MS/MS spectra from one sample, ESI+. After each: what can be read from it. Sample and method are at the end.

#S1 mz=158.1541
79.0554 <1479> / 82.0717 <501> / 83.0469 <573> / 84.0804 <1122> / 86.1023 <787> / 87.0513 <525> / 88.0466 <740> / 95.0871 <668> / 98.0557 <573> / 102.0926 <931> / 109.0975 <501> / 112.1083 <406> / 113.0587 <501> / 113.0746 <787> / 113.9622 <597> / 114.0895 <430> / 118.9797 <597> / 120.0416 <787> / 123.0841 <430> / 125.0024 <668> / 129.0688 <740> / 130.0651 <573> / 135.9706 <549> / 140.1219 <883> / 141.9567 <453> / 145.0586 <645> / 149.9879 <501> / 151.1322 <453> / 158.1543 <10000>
Ion formula probably C9H20NO+. tR 35 s.

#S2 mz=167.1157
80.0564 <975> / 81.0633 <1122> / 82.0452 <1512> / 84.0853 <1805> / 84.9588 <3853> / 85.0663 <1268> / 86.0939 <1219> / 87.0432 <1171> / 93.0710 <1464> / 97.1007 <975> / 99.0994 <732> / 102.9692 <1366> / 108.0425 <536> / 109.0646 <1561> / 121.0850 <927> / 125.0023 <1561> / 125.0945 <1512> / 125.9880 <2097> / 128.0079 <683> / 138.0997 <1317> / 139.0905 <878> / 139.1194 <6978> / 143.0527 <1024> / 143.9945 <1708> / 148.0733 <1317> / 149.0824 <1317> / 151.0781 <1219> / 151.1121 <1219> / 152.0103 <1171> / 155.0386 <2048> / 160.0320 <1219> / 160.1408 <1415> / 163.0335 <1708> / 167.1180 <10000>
Losses from the precursor: CO to 139.1194. Fragments with one fitting formula: 121.0850 C5H13O3+, 97.1007 C7H13+. Formula: undetermined. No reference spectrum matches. tR 39 s.

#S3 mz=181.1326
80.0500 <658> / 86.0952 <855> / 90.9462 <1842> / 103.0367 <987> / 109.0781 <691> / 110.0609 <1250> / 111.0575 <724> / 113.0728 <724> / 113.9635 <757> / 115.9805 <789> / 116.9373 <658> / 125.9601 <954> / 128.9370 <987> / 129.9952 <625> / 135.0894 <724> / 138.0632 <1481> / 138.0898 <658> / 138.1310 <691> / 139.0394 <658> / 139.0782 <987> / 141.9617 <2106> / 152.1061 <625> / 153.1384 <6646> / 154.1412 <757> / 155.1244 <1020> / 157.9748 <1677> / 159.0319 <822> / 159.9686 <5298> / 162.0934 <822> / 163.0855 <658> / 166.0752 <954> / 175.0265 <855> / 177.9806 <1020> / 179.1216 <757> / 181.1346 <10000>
Ion formula probably C10H17N2O+. A better scan would help confirm this. tR 43 s.

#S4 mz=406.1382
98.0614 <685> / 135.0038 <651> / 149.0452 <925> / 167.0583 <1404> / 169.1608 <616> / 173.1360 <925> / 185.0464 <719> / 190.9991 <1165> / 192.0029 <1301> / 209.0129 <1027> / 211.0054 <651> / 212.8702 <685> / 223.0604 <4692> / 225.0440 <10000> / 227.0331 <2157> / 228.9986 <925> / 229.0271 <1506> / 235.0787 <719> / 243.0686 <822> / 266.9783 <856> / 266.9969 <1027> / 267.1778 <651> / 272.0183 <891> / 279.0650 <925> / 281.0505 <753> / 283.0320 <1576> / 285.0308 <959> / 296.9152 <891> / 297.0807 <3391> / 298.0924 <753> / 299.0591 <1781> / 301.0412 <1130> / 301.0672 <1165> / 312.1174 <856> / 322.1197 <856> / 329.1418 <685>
Ion formula probably C20H19F3N3O3+. This ion alone may not settle the call. tR 306 s.
Peak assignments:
  167.0583: C8H9NO3+•
  192.0029: C7H3F3O3+•
  225.0440: C13H6FN2O+
  281.0505: C13H8F3N2O2+
  283.0320: C12H6F3N2O3+
  297.0807: C17H11F2N2O+
  301.0412: C15H7F2N2O3+
  301.0672: C17H11F2O3+
  322.1197: C18H16N3O3+ (C2H3F3 lost)

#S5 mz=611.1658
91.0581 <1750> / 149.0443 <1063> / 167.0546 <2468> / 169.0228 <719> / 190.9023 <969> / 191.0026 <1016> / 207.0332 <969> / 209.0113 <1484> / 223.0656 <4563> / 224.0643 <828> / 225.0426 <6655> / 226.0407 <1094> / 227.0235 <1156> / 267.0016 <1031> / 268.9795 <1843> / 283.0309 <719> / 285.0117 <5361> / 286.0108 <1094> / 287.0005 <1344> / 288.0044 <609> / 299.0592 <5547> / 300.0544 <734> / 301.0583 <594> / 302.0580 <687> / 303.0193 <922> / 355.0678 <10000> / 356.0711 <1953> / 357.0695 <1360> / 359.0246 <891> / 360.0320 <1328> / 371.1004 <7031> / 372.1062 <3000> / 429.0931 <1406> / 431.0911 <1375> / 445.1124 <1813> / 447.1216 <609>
Likely siloxane background ion. tR 441 s.

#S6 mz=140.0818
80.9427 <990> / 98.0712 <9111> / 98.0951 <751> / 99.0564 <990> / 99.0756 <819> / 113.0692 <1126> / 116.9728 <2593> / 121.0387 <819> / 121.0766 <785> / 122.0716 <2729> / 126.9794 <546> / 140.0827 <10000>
Ion formula probably C6H10N3O+. The call may need more than this one scan. tR 504 s.
Peak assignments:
  98.0712: C4H8N3+ (C2H2O lost)
  122.0716: C6H8N3+ (H2O lost)
  140.0827: C6H10N3O+ precursor

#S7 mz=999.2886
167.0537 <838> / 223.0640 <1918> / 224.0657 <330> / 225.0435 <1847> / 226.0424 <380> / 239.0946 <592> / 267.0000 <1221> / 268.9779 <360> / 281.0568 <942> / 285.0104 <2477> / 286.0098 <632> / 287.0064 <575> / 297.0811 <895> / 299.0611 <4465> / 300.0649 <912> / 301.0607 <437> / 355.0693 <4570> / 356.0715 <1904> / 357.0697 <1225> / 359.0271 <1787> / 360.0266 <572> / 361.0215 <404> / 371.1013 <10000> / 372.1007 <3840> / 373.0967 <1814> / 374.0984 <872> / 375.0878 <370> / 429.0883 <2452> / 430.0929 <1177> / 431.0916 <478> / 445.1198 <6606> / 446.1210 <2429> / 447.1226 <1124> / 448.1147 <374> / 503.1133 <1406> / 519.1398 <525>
Likely siloxane background ion. tR 579 s.

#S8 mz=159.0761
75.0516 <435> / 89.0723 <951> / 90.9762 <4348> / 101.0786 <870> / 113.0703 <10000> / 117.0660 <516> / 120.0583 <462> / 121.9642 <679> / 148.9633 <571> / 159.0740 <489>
Ion C6H11N2O3+, likely [M+H]+ of C6H10N2O3; structure open. tR 582 s.
Possible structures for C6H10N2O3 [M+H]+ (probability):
  5-hydroxyectoine, CC1=NC(C(=O)O)C(O)CN1, p=0.44
  something else, p=0.56
Peak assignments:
  113.0703: C5H9N2O+ (CH2O2 lost)
  117.0660: C4H9N2O2+ (C2H2O lost)

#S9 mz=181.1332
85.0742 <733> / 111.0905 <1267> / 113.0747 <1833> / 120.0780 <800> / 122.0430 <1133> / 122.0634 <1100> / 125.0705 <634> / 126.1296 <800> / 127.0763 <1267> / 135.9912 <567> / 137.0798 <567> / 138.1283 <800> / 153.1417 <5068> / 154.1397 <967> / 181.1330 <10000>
The ion is C10H17N2O+. A better scan would help confirm this. tR 585 s.

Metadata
Organism listed for the study: Homo sapiens
Instrument: maXis
Preparation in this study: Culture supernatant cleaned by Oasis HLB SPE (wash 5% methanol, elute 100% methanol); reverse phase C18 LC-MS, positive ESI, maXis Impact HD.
This injection: method: C18 reverse phase, positive ESI, maXis Impact HD; setting: anaerobic; strain: Clostridium symbiosum WAL-14673; material: culture supernatant; extract: SPE, 100% methanol elution; medium: reinforced clostridial medium
Project: HMP cultures full set
Accession: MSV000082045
